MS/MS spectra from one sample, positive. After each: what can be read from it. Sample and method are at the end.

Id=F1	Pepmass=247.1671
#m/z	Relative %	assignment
189.113	2
165.114	10	C8H13N4+ (loss of C4H6N2)
149.089	3
148.088	25	C8H10N3+ (loss of C4H9N3)
135.973	3
125.092	8
124.087	100	C6H10N3+ (loss of C6H9N3)
107.060	10	C6H7N2+ (loss of C6H12N4)
83.060	5	C4H7N2+ (loss of C8H12N4)
END
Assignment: Best ion formula, uncertain: C12H19N6+. RT 12.9 min.

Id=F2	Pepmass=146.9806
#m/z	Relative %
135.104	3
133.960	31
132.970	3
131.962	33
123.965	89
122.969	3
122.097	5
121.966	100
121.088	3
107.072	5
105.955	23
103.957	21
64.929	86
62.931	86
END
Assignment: Likely inorganic or metal-containing ion. RT 13.1 min.

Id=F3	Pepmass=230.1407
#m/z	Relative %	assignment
230.140	75	C12H16N5+ (precursor)
149.092	7
148.087	100	C8H10N3+ (loss of C4H6N2)
118.969	6
109.100	5	C8H13+ (loss of C4H3N5)
107.060	11	C6H7N2+ (loss of C6H9N3)
95.084	6
END
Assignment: Best ion formula, uncertain: C12H16N5+. RT 11.1 min.

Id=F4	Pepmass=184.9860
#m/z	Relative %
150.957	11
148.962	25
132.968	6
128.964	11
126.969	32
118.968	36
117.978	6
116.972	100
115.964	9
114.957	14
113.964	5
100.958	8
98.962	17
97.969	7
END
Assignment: Likely inorganic or metal-containing ion. RT 13.2 min.

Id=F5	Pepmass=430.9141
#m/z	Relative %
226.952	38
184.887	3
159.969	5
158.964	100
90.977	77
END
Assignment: Likely inorganic or metal-containing ion. RT 13.1 min.

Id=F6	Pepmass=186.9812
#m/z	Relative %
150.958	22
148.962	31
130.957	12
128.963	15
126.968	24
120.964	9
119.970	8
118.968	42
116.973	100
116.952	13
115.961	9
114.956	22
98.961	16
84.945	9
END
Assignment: Likely inorganic or metal-containing ion. RT 11.6 min.

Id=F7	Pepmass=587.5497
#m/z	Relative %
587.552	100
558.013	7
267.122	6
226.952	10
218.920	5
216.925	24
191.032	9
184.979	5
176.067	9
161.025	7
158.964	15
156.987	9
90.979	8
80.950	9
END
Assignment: Likely inorganic or metal-containing ion. RT 13.0 min.

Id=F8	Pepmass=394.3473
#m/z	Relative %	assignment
394.349	100	C28H44N+ (precursor)
322.251	15	C23H32N+ (*C(C)(C)c1ccc(Nc2ccc(C(C)(C)CC(C)(C)C)cc2)cc1)
265.107	5
184.889	5
134.094	8
95.087	6	C7H11+
END
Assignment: Likely DODPA, CC(C)(C)CC(C)(C)c1ccc(Nc2ccc(C(C)(C)CC(C)(C)C)cc2)cc1 (C28H43N, [M+H]+). RT 10.4 min.
Chance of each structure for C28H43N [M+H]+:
DODPA, CC(C)(C)CC(C)(C)c1ccc(Nc2ccc(C(C)(C)CC(C)(C)C)cc2)cc1, p=80%
something else, p=20%

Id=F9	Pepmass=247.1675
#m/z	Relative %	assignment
245.133	3
165.113	12	C8H13N4+ (loss of C4H6N2)
149.090	4
148.087	27	C8H10N3+ (loss of C4H9N3)
133.974	5
125.094	4
124.087	100	C6H10N3+ (loss of C6H9N3)
124.034	4
117.960	3
107.061	10	C6H7N2+ (loss of C6H12N4)
83.060	3
80.948	6
END
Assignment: Best ion formula, uncertain: C12H19N6+. RT 11.3 min.

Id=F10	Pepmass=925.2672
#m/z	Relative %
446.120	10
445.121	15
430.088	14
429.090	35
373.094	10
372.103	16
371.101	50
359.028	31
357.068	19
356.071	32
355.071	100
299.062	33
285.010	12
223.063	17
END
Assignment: Likely siloxane background ion. RT 11.3 min.

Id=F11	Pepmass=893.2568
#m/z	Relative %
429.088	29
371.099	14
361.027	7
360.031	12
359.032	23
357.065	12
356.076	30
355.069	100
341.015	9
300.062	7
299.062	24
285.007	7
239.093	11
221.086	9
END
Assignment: Likely siloxane background ion. RT 10.9 min.

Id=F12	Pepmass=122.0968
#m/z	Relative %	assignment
122.097	100	C8H12N+ (precursor)
120.081	15
108.076	2
107.072	18	C7H9N+•
106.066	23	C7H8N+ (loss of CH4)
95.048	1
94.067	1
93.072	1
92.050	2	C6H6N+ (loss of C2H6)
83.060	2
81.070	3	C6H9+ (loss of C2H3N)
80.051	1
79.055	18	C6H7+ (loss of C2H5N)
77.040	5	C6H5+ (loss of C2H7N)
END
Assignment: C8H12N+; most likely C8H11N as [M+H]+. No structure assigned. RT 13.1 min.
Chance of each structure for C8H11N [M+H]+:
2,4,6-Trimethylpyridine, Cc1cc(C)nc(C)c1, p=21%
3,5-Xylidine, Cc1cc(C)cc(N)c1, p=4%
2,3-Xylidine, Cc1cccc(N)c1C, p=3%
2,4-Dimethylaniline, Cc1ccc(N)c(C)c1, p=3%
something else, p=69%

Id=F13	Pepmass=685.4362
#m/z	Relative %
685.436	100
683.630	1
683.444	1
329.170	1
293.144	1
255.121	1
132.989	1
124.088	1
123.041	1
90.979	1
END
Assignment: Best ion formula, uncertain: C42H63NaO4P+. This ion alone may not settle the call. RT 11.6 min.

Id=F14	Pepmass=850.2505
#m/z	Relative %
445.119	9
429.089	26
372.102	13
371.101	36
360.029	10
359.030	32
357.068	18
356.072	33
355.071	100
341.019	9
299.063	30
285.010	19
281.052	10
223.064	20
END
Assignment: Likely siloxane background ion. RT 10.9 min.

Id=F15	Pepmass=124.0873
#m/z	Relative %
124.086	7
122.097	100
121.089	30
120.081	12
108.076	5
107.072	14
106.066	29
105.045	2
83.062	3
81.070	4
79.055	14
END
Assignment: Ion formula C6H10N3+; adduct and structure open. Possibly formed in the source. Much of the strong signal is not assigned to this ion. RT 13.1 min.

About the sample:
Acquired on: maXis
Run type: blank
Method: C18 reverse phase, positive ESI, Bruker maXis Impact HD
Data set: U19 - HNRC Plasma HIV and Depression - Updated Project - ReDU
